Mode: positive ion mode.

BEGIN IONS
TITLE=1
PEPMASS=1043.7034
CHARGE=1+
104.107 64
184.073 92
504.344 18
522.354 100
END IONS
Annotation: The ion is C52H105N2O14P2+. Likely class: Glycerophospholipids. Confidence 0.99. Eluted at 19.7 min.
Annotated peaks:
- 104.107 C5H14NO+
- 184.073 C5H15NO4P+

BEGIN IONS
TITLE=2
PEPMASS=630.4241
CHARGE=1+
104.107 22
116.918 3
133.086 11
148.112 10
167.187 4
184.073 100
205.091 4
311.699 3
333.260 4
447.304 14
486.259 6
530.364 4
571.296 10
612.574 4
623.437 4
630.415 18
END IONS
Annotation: Small ions: 148.112 C10H14N+, 104.107 C5H14NO+. Possible markers: 104.107 (choline). Formula: undetermined. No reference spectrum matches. Eluted at 19.9 min.

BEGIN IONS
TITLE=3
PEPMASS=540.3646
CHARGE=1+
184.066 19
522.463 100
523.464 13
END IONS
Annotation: The ion is C26H55NO8P+. A better scan would help confirm this. Some main peaks are unassigned, so the spectrum may be mixed. Eluted at 20.0 min.

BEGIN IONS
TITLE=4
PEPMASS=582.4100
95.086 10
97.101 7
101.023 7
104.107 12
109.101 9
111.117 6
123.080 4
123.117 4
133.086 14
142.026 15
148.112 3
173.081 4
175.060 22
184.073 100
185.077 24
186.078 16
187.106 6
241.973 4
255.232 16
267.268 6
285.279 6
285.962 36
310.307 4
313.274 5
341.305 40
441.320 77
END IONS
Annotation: Best ion formula, uncertain: C29H61NO8P+. A better scan would help confirm this. Confidence 0.72. Eluted at 20.0 min.
Annotated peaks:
- 95.086 C7H11+
- 97.101 C7H13+
- 101.023 C4H5O3+
- 104.107 C5H14NO+
- 109.101 C8H13+
- 111.117 C8H15+
- 123.080 C8H11O+
- 123.117 C9H15+
- 142.026 C2H9NO4P+
- 175.060 C7H11O5+
- 184.073 C5H15NO4P+
- 255.232 C16H31O2+
- 267.268 C18H35O+
- 285.279 C18H37O2+
- 313.274 C19H37O3+
- 341.305 C21H41O3+

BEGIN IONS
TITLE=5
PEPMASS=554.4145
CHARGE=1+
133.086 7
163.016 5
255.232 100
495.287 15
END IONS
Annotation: Ranked ion formulas (unconfirmed): C28H61NO7P+ (85% of fragment height). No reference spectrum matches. Eluted at 20.1 min.

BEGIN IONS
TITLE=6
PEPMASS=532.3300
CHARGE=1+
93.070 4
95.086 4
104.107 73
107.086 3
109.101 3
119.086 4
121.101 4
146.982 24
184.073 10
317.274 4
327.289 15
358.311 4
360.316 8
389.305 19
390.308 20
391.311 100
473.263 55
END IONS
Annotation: Mass differences fit C2H8NO4P to 391.311. Small ions: 104.107 C5H14NO+. Possible markers: 104.107 (choline). Formula: undetermined. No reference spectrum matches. Eluted at 20.5 min.

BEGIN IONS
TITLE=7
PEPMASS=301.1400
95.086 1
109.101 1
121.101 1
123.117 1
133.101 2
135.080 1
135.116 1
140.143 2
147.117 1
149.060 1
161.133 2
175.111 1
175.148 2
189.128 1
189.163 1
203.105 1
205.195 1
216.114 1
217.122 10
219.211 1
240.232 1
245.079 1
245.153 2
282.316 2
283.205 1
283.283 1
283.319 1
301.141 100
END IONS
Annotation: Best ion formula, uncertain: C16H22NaO4+. Confidence 0.55. Eluted at 20.6 min.
Annotated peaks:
- 95.086 C7H11+
- 109.101 C8H13+
- 121.101 C9H13+
- 123.117 C9H15+
- 133.101 C10H13+
- 135.080 C9H11O+
- 135.116 C10H15+
- 147.117 C11H15+
- 149.060 C9H9O2+
- 161.133 C12H17+
- 175.111 C12H15O+
- 175.148 C13H19+
- 189.128 C13H17O+
- 189.163 C14H21+
- 217.122 C14H17O2+ (loss of C2H5NaO2)
- 245.079 C12H14NaO4+ (loss of C4H8)
- 301.141 C16H22NaO4+ (precursor)

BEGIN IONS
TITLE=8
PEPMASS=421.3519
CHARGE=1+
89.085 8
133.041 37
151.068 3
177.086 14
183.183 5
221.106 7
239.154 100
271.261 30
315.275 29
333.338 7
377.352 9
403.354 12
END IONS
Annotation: The ion is C23H49O6+. A better scan would help confirm this. Some main peaks are unassigned, so the spectrum may be mixed. Eluted at 20.6 min.

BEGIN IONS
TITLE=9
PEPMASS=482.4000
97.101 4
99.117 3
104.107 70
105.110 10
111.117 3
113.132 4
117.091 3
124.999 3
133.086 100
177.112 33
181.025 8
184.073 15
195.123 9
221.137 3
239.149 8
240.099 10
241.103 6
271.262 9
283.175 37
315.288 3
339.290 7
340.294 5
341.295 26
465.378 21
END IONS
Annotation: Best ion formula, uncertain: C25H56NO7+. Confidence 0.81. Eluted at 20.7 min.
Annotated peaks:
- 195.123 C8H19O5+
- 239.149 C10H23O6+
- 283.175 C12H27O7+
- 465.378 C25H53O7+ (loss of NH3)

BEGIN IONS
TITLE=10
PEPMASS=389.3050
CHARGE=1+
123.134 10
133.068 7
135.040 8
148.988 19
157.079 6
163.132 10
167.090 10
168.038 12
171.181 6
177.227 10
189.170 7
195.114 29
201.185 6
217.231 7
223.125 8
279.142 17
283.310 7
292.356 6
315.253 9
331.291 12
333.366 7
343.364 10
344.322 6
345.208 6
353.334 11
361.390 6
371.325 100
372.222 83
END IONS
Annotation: The ion is C25H41O3+. A better scan would help confirm this. Some main peaks are unassigned, so the spectrum may be mixed. Eluted at 20.7 min.

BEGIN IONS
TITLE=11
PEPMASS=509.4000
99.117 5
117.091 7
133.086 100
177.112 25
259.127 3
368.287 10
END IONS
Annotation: Likely formula C27H56O8 ([M+H]+, ion C27H57O8+). Likely class: Organooxygen compounds. Confidence 0.86. Eluted at 20.8 min.
Possible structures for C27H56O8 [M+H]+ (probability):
- CCCCCCCCCCCCCOCCOCCOCCOCCOCCOCCOCCO 23%
- CC(C)CCCCCCCCCCOCCOCCOCCOCCOCCOCCOCCO 7%
- CCCCCCCCCCCCOCC(C)OCCOCCOCCOCCOCCOCCO 6%
- not listed 64%
Annotated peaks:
- 99.117 C7H15+
- 117.091 C6H13O2+

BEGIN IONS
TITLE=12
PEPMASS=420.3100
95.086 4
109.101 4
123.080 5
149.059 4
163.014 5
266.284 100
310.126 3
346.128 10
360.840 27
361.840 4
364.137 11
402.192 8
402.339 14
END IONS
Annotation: Ranked ion formulas (unconfirmed): C25H42NO4+ (33% of fragment height). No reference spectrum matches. Eluted at 20.8 min.

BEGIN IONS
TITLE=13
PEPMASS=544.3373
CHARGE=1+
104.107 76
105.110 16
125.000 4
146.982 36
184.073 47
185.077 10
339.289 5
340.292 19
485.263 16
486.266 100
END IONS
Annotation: The ion is C26H52NNaO7P+. Likely class: Glycerophospholipids. Confidence 1.00. Eluted at 20.9 min.
Annotated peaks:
- 104.107 C5H14NO+
- 146.982 C2H5NaO4P+
- 485.263 C23H43NaO7P+ (loss of C3H9N)

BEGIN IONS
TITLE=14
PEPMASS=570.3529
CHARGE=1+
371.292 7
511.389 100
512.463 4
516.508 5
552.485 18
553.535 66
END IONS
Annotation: The ion is C28H54NNaO7P+. A better scan would help confirm this. Eluted at 21.2 min.

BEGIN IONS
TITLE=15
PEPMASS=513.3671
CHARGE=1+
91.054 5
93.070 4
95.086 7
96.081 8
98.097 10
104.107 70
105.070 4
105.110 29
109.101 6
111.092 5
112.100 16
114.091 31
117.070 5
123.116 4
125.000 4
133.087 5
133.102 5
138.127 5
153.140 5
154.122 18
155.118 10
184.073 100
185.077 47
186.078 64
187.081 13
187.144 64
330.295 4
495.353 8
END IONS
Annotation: Small ions: 138.127 C9H16N+, 109.101 C8H13+, 104.107 C5H14NO+, 98.097 C6H12N+, 96.081 C6H10N+, 95.086 C7H11+, 91.054 C7H7+. Possible markers: 104.107 (choline). Formula: undetermined. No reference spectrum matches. Eluted at 21.2 min.

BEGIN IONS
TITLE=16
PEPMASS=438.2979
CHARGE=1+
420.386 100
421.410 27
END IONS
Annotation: The ion is C21H45NO6P+. A better scan would help confirm this. Some main peaks are unassigned, so the spectrum may be mixed. Eluted at 21.3 min.

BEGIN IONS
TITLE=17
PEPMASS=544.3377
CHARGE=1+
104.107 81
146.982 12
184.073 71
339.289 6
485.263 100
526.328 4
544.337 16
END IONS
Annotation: Mass differences fit C3H9N to 485.263. Ranked ion formulas (unconfirmed): C26H52NNaO7P+ (97% of fragment height). The first would be C26H52NO7P as [M+Na]+. Assuming C26H52NNaO7P+: peaks explained: 526.328 C26H50NNaO6P+, 485.263 C23H43NaO7P+, 146.982 C2H5NaO4P+, 104.107 C5H14NO+. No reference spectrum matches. Eluted at 21.3 min.

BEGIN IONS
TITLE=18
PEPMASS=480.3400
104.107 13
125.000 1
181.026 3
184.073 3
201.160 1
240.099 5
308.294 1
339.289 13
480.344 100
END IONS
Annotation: Small ions: 104.107 C5H14NO+. Possible markers: 104.107 (choline). Ranked ion formulas (unconfirmed): C24H51NO6P+ (95% of fragment height). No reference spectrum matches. Eluted at 21.4 min.

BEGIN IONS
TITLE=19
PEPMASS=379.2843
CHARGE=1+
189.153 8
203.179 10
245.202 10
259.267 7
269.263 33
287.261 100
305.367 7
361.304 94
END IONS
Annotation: Best ion formula, uncertain: C23H39O4+. Some main peaks are unassigned, so the spectrum may be mixed. Eluted at 21.4 min.

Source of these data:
Organism: Mus musculus; MERS coronavirus
MS platform: LTQ Orbitrap Velos
Sample: treatment: icMERS-CoV MA1 infection, 5x10^6 pfu; time: day 4; method: lipidomics LC-MS/MS positive mode, LTQ Orbitrap Velos, HSS T3; material: lung; dose: 5x10^6 pfu; strain: C57BL/6J-hDPP4
Data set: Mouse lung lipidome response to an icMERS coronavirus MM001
